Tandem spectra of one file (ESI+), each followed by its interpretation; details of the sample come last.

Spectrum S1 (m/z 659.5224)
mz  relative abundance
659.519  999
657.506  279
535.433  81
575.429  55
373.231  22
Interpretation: Ion formula C39H72NaO6+; adduct and structure open. This scan alone may not settle the call. Observed at 11.3 min.

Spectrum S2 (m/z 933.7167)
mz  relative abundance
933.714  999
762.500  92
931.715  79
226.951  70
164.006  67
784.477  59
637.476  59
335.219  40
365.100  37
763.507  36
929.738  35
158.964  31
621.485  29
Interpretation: Tentative composition C57H98NaO8+. This scan alone may not settle the call. Observed at 13.1 min.

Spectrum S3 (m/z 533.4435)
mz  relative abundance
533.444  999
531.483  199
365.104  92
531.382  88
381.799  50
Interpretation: Ion formula C34H58N2NaO+; adduct and structure open. Another ion of the same compound would help confirm this. Observed at 11.2 min.

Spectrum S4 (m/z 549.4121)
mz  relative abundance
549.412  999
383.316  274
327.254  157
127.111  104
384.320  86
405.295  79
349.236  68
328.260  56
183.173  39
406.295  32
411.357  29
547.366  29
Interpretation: Ion formula C31H58NaO6+; adduct and structure open. This scan alone may not settle the call. Observed at 11.2 min.

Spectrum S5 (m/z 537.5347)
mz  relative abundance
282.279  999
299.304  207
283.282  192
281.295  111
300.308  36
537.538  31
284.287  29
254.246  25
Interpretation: Tentative composition C34H69N2O2+. This scan alone may not settle the call. Observed at 11.9 min.

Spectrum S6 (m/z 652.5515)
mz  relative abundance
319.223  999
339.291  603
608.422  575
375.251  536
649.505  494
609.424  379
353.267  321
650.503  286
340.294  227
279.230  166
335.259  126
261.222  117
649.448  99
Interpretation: Fragments: 353.267 C21H37O4+, 319.223 C20H31O3+, 279.230 C18H31O2+. Tentative composition C39H74NO6+. Estimated probability 0.72. Observed at 11.2 min.

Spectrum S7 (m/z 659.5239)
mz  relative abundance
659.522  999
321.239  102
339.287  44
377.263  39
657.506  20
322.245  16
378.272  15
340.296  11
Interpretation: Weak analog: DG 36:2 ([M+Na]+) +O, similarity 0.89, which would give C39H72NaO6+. Observed at 11.5 min.

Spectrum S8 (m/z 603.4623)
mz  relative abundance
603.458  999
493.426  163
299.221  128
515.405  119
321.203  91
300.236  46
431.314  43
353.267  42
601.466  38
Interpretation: Ion formula C35H64NaO6+; adduct and structure open. This scan alone may not settle the call. Estimated probability 0.90. Observed at 11.8 min.

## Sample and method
Source given for the study: food metagenome
Instrument: maXis
Sample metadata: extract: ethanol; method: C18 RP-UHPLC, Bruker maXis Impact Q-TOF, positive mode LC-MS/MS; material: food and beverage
Study: Global Foodomics dataset 3500
